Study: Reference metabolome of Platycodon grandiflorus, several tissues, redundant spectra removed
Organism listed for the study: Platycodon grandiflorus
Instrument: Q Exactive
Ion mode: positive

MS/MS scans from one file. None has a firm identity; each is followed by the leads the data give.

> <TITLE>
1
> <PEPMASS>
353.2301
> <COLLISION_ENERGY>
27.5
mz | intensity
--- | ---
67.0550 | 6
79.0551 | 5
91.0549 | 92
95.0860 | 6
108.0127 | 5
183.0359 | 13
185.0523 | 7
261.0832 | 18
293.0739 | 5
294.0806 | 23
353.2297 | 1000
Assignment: Fragments with one fitting formula: 95.0860 C7H11+, 91.0549 C7H7+.

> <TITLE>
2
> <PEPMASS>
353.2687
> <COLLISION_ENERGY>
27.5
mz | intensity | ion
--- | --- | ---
55.0551 | 186 | C4H7+
67.0551 | 971 | C5H7+
69.0707 | 165 | C5H9+
79.0549 | 545 | C6H7+
81.0706 | 1000 | C6H9+
91.0549 | 268 | C7H7+
93.0704 | 729 | C7H9+
95.0861 | 742 | C7H11+
105.0703 | 197 | C8H9+
107.0859 | 431 | C8H11+
109.1017 | 331 | C8H13+
121.1014 | 368 | C9H13+
123.1170 | 175 | C9H15+
131.0856 | 245 | C10H11+
135.1169 | 342 | C10H15+
145.1011 | 197 | C11H13+
149.1327 | 247 | C11H17+
163.1482 | 185 | C12H19+ (C9H18O4 lost)
173.1325 | 167 | C13H17+ (C8H20O4 lost)
187.1482 | 161 | C14H19+ (C7H18O4 lost)
243.2110 | 272 | C18H27+ (C3H10O4 lost)
261.2215 | 860 | C18H29O+ (C3H8O3 lost)
Assignment: A weak lead: MG 18:3, C21H36O4, [M+H]+. Estimated probability 0.57.

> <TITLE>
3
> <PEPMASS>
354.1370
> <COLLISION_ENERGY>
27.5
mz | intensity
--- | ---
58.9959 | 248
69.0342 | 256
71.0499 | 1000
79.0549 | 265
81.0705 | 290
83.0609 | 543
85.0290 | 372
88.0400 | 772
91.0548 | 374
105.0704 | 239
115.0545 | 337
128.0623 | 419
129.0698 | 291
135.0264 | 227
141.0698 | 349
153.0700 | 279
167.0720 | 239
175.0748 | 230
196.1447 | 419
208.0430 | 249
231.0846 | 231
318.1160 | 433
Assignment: Precursor loses 2 H2O to 318.1160. Fragments with one fitting formula: 141.0698 C11H9+, 129.0698 C10H9+, 115.0545 C9H7+, 105.0704 C8H9+, 91.0548 C7H7+, 88.0400 C3H6NO2+, 85.0290 C4H5O2+, 83.0609 C4H7N2+, 81.0705 C6H9+, 79.0549 C6H7+.

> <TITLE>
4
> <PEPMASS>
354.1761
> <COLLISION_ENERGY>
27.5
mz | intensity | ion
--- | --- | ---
61.0293 | 181 | C2H5O2+
69.0706 | 159 | C5H9+
79.0550 | 375 | C6H7+
85.0291 | 189 | C4H5O2+
93.0706 | 291 | C7H9+
97.0653 | 274 | C6H9O+
98.9759 | 216 | 
111.0810 | 296 | C7H11O+
121.0650 | 150 | C8H9O+
127.0387 | 119 | C6H7O3+
129.0915 | 283 | C7H13O2+
131.0490 | 118 | C9H7O+
135.0442 | 154 | C8H7O2+
139.0754 | 1000 | C8H11O2+
146.0603 | 198 | 
147.1016 | 343 | C7H15O3+
157.0860 | 565 | C8H13O3+ (C6H15NO6 lost)
163.0390 | 772 | C9H7O3+ (C5H21NO6 lost)
175.0968 | 352 | C8H15O4+ (C6H13NO5 lost)
192.0656 | 125 | C10H10NO3+ (C4H18O6 lost)
192.1022 | 338 | C11H14NO2+ (C3H14O7 lost)
193.0513 | 125 | 
Assignment: Best ion formula, uncertain: C14H28NO9+. Estimated probability 0.83.

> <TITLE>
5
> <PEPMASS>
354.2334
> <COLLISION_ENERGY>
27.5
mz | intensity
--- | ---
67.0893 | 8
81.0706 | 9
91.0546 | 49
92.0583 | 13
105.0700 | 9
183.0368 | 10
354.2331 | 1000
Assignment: Fragments with one fitting formula: 105.0700 C8H9+, 91.0546 C7H7+, 81.0706 C6H9+.

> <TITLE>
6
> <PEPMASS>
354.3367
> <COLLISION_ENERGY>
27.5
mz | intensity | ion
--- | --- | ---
55.0551 | 110 | C4H7+
57.0709 | 164 | C4H9+
58.0660 | 152 | C3H8N+
67.0550 | 114 | C5H7+
69.0708 | 186 | C5H9+
70.0659 | 94 | C4H8N+
71.0864 | 82 | C5H11+
73.0474 | 37 | 
81.0706 | 148 | C6H9+
83.0862 | 127 | C6H11+
84.0817 | 48 | C5H10N+
91.0581 | 69 | 
95.0862 | 153 | C7H11+
97.1017 | 77 | C7H13+
109.1016 | 75 | C8H13+
111.1172 | 49 | C8H15+
123.1171 | 42 | C9H15+
294.3170 | 42 | C20H40N+ (C2H4O2 lost)
308.3319 | 42 | C21H42N+ (CH2O2 lost)
326.3417 | 49 | C21H44NO+ (CO lost)
336.3255 | 164 | 
354.3367 | 1000 | C22H44NO2+ (precursor)
Assignment: C22H44NO2+; most likely C22H43NO2 as [M+H]+. No structure assigned. Estimated probability 0.74.

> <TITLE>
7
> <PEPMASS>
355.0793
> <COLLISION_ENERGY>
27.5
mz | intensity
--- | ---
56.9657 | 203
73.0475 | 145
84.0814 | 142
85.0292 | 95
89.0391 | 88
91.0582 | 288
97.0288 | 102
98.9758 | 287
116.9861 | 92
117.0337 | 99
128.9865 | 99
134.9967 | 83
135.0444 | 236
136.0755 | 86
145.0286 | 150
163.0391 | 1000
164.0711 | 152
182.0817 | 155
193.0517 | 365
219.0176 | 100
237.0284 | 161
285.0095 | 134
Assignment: Fragments with one fitting formula: 136.0755 C8H10NO+, 97.0288 C5H5O2+, 89.0391 C7H5+, 84.0814 C5H10N+.

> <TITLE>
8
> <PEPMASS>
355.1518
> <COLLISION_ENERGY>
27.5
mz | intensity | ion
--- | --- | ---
50.9521 | 16 | 
57.9248 | 13 | 
67.0550 | 33 | C5H7+
69.0707 | 25 | C5H9+
81.0706 | 49 | C6H9+
83.0861 | 13 | C6H11+
91.0545 | 12 | C7H7+
93.0702 | 19 | C7H9+
95.0862 | 44 | C7H11+
97.1021 | 13 | C7H13+
105.0701 | 32 | C8H9+
107.0859 | 53 | C8H11+
109.0654 | 14 | C7H9O+
119.0861 | 23 | C9H11+
121.1017 | 14 | C9H13+
133.1010 | 20 | C10H13+
145.1014 | 21 | C11H13+
159.1409 | 13 | 
171.1173 | 16 | C13H15+ (C6H9NaO5 lost)
202.7944 | 13 | 
239.2389 | 12 | 
355.1516 | 1000 | C19H24NaO5+ (precursor)
Assignment: Best ion formula, uncertain: C19H24NaO5+. Estimated probability 0.63.

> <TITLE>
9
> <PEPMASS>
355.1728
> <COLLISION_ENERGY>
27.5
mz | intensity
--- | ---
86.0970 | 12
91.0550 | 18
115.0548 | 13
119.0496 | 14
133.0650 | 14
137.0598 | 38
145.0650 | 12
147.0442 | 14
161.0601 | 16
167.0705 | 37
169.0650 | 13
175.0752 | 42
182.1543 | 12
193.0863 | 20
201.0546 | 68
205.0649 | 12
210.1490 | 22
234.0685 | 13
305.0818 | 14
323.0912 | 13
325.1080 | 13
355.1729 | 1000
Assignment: Fragments with one fitting formula: 115.0548 C9H7+, 91.0550 C7H7+, 86.0970 C5H12N+.

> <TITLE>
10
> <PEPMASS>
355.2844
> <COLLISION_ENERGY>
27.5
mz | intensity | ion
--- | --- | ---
55.0551 | 416 | C4H7+
67.0551 | 856 | C5H7+
69.0707 | 515 | C5H9+
79.0550 | 312 | C6H7+
81.0706 | 1000 | C6H9+
83.0862 | 352 | C6H11+
91.0548 | 215 | C7H7+
93.0705 | 333 | C7H9+
95.0861 | 909 | C7H11+
97.1017 | 258 | C7H13+
107.0860 | 273 | C8H11+
109.1016 | 456 | C8H13+
119.0858 | 189 | C9H11+
121.1014 | 315 | C9H13+
123.1171 | 244 | C9H15+
133.1014 | 182 | C10H13+
149.1326 | 155 | C11H17+
161.1325 | 170 | C12H17+ (C9H22O4 lost)
163.1484 | 154 | C12H19+ (C9H20O4 lost)
245.2265 | 462 | C18H29+ (C3H10O4 lost)
263.2370 | 458 | C18H31O+ (C3H8O3 lost)
337.2738 | 265 | C21H37O3+ (H2O lost)
Assignment: C21H39O4+; most likely C21H38O4 as [M+H]+. No structure assigned. Estimated probability 0.97.

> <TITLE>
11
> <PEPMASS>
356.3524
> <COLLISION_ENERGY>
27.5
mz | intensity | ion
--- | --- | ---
55.0552 | 106 | C4H7+
57.0708 | 18 | C4H9+
58.0660 | 11 | C3H8N+
69.0707 | 80 | C5H9+
70.0660 | 135 | C4H8N+
71.0864 | 7 | 
74.0611 | 6 | 
83.0863 | 36 | C6H11+
88.0764 | 182 | C4H10NO+
97.1017 | 13 | C7H13+
102.0918 | 43 | C5H12NO+
106.0867 | 81 | C4H12NO2+
312.3267 | 8 | C20H42NO+ (C2H4O lost)
338.3418 | 63 | C22H44NO+ (H2O lost)
356.3523 | 1000 | C22H46NO2+ (precursor)
Assignment: [M+H]+ of C22H45NO2; probably n-oleyldiethanolamine, CCCCCCCCC=CCCCCCCCCN(CCO)CCO or a near isomer. Estimated probability 0.72.
Candidates for C22H45NO2 [M+H]+, with the chance of each: 72% n-oleyldiethanolamine, CCCCCCCCC=CCCCCCCCCN(CCO)CCO | 28% not listed

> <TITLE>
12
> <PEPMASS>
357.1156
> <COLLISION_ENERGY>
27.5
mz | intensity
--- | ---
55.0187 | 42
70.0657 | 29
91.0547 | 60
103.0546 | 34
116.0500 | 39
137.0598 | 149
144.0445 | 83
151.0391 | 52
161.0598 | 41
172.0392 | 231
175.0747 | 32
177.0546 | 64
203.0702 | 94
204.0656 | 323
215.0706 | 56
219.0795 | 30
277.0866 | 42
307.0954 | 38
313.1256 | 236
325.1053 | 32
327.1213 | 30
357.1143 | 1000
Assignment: Precursor loses CO2 to 313.1256. Fragments with one fitting formula: 116.0500 C8H6N+, 103.0546 C8H7+, 91.0547 C7H7+, 70.0657 C4H8N+.

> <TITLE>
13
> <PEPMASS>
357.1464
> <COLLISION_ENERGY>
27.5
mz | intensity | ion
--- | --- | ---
55.0552 | 447 | C4H7+
69.0707 | 475 | C5H9+
71.0499 | 448 | C4H7O+
79.0549 | 411 | C6H7+
81.0706 | 916 | C6H9+
91.0548 | 424 | C7H7+
93.0707 | 755 | C7H9+
95.0866 | 727 | C7H11+
105.0705 | 784 | C8H9+
107.0860 | 1000 | C8H11+
109.0656 | 405 | C7H9O+
109.1014 | 553 | C8H13+
111.0811 | 383 | C7H11O+
119.0860 | 766 | C9H11+
121.1016 | 545 | C9H13+
135.1168 | 494 | C10H15+
137.0598 | 501 | C8H9O2+
145.1015 | 767 | C11H13+
147.1173 | 357 | C11H15+
157.1010 | 376 | C12H13+
159.1177 | 671 | C12H15+ (C7H11KO4 lost)
335.1510 | 454 | 
Assignment: Best ion formula, uncertain: C19H26KO4+. Estimated probability 0.59.

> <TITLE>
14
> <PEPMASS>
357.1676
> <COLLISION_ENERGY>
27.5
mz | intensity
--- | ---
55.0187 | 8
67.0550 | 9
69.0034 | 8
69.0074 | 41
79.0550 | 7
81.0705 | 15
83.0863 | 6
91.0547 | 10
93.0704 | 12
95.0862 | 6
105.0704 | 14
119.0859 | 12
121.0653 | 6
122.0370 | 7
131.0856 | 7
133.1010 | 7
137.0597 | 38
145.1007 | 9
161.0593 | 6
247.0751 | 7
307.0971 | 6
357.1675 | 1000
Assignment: Fragments with one fitting formula: 133.1010 C10H13+, 131.0856 C10H11+, 121.0653 C8H9O+, 119.0859 C9H11+, 105.0704 C8H9+, 95.0862 C7H11+, 93.0704 C7H9+, 91.0547 C7H7+, 81.0705 C6H9+.

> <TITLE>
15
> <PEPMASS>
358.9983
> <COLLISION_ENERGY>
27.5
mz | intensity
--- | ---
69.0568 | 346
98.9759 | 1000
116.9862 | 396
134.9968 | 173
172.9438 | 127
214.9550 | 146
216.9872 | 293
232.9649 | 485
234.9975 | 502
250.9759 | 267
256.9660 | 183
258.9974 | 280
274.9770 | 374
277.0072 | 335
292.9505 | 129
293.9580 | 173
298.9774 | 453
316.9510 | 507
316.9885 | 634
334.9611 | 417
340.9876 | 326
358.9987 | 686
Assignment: Reads as inorganic or metal-containing ion. Estimated probability 0.80.

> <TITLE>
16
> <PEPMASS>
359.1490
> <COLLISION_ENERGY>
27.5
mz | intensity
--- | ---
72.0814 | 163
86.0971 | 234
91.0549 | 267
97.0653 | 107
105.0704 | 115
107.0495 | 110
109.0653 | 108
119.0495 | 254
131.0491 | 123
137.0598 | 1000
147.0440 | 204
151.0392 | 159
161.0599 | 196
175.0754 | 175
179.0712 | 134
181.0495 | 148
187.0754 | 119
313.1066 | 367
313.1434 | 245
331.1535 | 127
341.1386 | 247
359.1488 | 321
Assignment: Precursor loses H2O to 341.1386, CH2O2 to 313.1434, C2H6O to 313.1066. Fragments with one fitting formula: 131.0491 C9H7O+, 109.0653 C7H9O+, 107.0495 C7H7O+, 105.0704 C8H9+, 97.0653 C6H9O+, 91.0549 C7H7+, 86.0971 C5H12N+, 72.0814 C4H10N+.

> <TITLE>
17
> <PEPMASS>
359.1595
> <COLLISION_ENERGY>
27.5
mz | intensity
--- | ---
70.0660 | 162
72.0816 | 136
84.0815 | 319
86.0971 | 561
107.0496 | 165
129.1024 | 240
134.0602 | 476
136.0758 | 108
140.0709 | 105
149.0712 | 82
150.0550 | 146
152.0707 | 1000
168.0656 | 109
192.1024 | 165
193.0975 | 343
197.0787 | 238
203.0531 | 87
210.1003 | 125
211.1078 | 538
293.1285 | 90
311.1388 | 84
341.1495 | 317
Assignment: Precursor loses H2O to 341.1495. Ranked ion formulas (unconfirmed): C19H23N2O5+ 0.71. Top candidate: [M+H]+ of C19H22N2O5. Assuming C19H23N2O5+: peaks explained: 341.1495 C19H21N2O4+, 311.1388 C18H19N2O3+, 293.1285 C18H17N2O2+, 211.1078 C10H15N2O3+, 193.0975 C10H13N2O2+, 192.1024 C11H14NO2+, 168.0656 C8H10NO3+, 152.0707 C8H10NO2+, 150.0550 C8H8NO2+, 149.0712 C8H9N2O+, 140.0709 C7H10NO2+, 136.0758 C8H10NO+, 134.0602 C8H8NO+, 129.1024 C6H13N2O+, 107.0496 C7H7O+, 86.0971 C5H12N+, 84.0815 C5H10N+, 72.0816 C4H10N+, 70.0660 C4H8N+.

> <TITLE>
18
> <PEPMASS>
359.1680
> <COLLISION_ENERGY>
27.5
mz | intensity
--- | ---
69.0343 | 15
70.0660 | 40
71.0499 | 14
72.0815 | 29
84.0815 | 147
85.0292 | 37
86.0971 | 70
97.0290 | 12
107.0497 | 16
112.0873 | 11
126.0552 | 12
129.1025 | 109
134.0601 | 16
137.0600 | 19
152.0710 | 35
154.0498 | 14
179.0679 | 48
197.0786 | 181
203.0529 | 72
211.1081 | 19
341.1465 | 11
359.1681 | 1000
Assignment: Fragments with one fitting formula: 154.0498 C7H8NO3+, 152.0710 C8H10NO2+, 129.1025 C6H13N2O+, 126.0552 C6H8NO2+, 112.0873 C5H10N3+, 107.0497 C7H7O+, 97.0290 C5H5O2+, 86.0971 C5H12N+, 84.0815 C5H10N+.

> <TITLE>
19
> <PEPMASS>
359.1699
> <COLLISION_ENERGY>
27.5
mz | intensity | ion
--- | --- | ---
67.0550 | 35 | 
69.0343 | 65 | C4H5O+
69.0534 | 87 | 
79.0549 | 42 | C6H7+
81.0341 | 35 | 
81.0705 | 37 | 
85.0291 | 165 | C4H5O2+
86.0971 | 86 | 
91.0546 | 74 | C7H7+
93.0705 | 104 | C7H9+
95.0497 | 41 | C6H7O+
97.0289 | 36 | 
105.0705 | 84 | C8H9+
107.0859 | 217 | C8H11+
119.0860 | 40 | C9H11+
133.1013 | 175 | C10H13+
135.1170 | 221 | C10H15+
145.0496 | 33 | 
161.0962 | 114 | C11H13O+ (C6H14O7 lost)
179.1065 | 346 | C11H15O2+ (C6H12O6 lost)
197.1172 | 1000 | C11H17O3+ (C6H10O5 lost)
198.1202 | 50 | 
Assignment: [M+H]+ of C17H26O8; a weak lead is CC1(C)CC(OC2OC(CO)C(O)C(O)C2O)CC2(C)OC(=O)C=C12 or something close to it. Estimated probability 0.59.
Candidates for C17H26O8 [M+H]+, with the chance of each: 59% CC1(C)CC(OC2OC(CO)C(O)C(O)C2O)CC2(C)OC(=O)C=C12 | 41% not listed

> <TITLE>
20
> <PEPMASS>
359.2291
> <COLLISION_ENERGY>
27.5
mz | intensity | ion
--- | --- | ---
70.0660 | 96 | C4H8N+
72.0816 | 773 | C4H10N+
83.0611 | 527 | C4H7N2+
84.0451 | 512 | C4H6NO+
84.0814 | 95 | C5H10N+
85.0291 | 108 | C4H5O2+
86.0971 | 1000 | C5H12N+
101.0714 | 84 | C4H9N2O+
103.0548 | 91 | C8H7+
118.0866 | 270 | C5H12NO2+
129.0659 | 95 | C5H9N2O2+
131.0493 | 193 | C9H7O+
132.1020 | 269 | C6H14NO2+
137.0598 | 109 | C8H9O2+
138.0914 | 148 | C8H12NO+
182.1290 | 253 | C9H16N3O+ (C7H15NO4 lost)
183.1131 | 263 | C9H15N2O2+ (C7H16N2O3 lost)
196.1445 | 208 | C10H18N3O+ (C6H13NO4 lost)
197.1298 | 150 | C10H17N2O2+ (C6H14N2O3 lost)
200.1395 | 114 | C9H18N3O2+ (C7H13NO3 lost)
210.1238 | 104 | C10H16N3O2+ (C6H15NO3 lost)
341.2184 | 250 | C16H29N4O4+ (H2O lost)
Assignment: [M+H]+ of C16H30N4O5; a weak lead is Gln-Val-Leu, CC(C)CC(NC(=O)C(NC(=O)C(N)CCC(N)=O)C(C)C)C(=O)O or something close to it. Estimated probability 0.51.
Candidates for C16H30N4O5 [M+H]+, with the chance of each: 26% Gln-Val-Leu, CC(C)CC(NC(=O)C(NC(=O)C(N)CCC(N)=O)C(C)C)C(=O)O | 7% Gln-Val-Ile, CCC(C)C(NC(=O)C(NC(=O)C(N)CCC(N)=O)C(C)C)C(=O)O | 67% not listed

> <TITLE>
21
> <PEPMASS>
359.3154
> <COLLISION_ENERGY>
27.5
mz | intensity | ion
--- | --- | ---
55.0551 | 202 | C4H7+
57.0344 | 100 | C3H5O+
57.0708 | 1000 | C4H9+
67.0550 | 298 | C5H7+
69.0706 | 228 | C5H9+
71.0863 | 680 | C5H11+
81.0705 | 417 | C6H9+
83.0862 | 293 | C6H11+
85.1018 | 403 | C6H13+
93.0703 | 64 | C7H9+
95.0862 | 590 | C7H11+
97.1015 | 257 | C7H13+
107.0862 | 53 | C8H11+
109.1017 | 354 | C8H13+
111.1170 | 120 | C8H15+
121.1014 | 47 | C9H13+
123.1173 | 92 | C9H15+
137.1322 | 48 | C10H17+
139.8704 | 44 | 
267.2694 | 125 | C18H35O+ (C3H8O3 lost)
341.3047 | 671 | 
Assignment: Probably MG 18:0, C21H42O4, as [M+H]+. Estimated probability 0.75.

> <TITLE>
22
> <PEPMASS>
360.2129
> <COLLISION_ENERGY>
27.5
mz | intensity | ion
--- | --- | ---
55.0187 | 83 | C3H3O+
79.0549 | 87 | C6H7+
83.0499 | 77 | C5H7O+
86.0971 | 903 | C5H12N+
88.0399 | 122 | C3H6NO2+
91.0548 | 131 | C7H7+
103.0547 | 78 | C8H7+
107.0496 | 105 | C7H7O+
117.0703 | 72 | C9H9+
121.0651 | 86 | C8H9O+
130.0412 | 98 | 
135.0442 | 88 | C8H7O2+
137.0598 | 282 | C8H9O2+
138.0632 | 142 | 
138.0915 | 80 | C8H12NO+
141.1023 | 122 | C7H13N2O+
147.0443 | 181 | C9H7O2+
156.1021 | 140 | C8H14NO2+
162.0677 | 397 | C10H10O2+•
163.0756 | 154 | C10H11O2+ (C6H19N3O4 lost)
201.1235 | 1000 | C9H17N2O3+ (C7H13NO3 lost)
229.1182 | 145 | C10H17N2O4+ (C6H13NO2 lost)
Assignment: C16H30N3O6+; most likely C16H29N3O6 as [M+H]+. No structure assigned. Estimated probability 0.79.
Candidates for C16H29N3O6 [M+H]+, with the chance of each: 7% Asp-Ile-Ile, CCC(C)C(NC(=O)C(NC(=O)C(N)CC(=O)O)C(C)CC)C(=O)O | 7% Asp-Ile-Leu, CCC(C)C(NC(=O)C(N)CC(=O)O)C(=O)NC(CC(C)C)C(=O)O | 6% Ile-Asp-Ile, CCC(C)C(N)C(=O)NC(CC(=O)O)C(=O)NC(C(=O)O)C(C)CC | 6% Leu-Asp-Leu, CC(C)CC(N)C(=O)NC(CC(=O)O)C(=O)NC(CC(C)C)C(=O)O | 6% Leu-Asp-Ile, CCC(C)C(NC(=O)C(CC(=O)O)NC(=O)C(N)CC(C)C)C(=O)O | 68% not listed
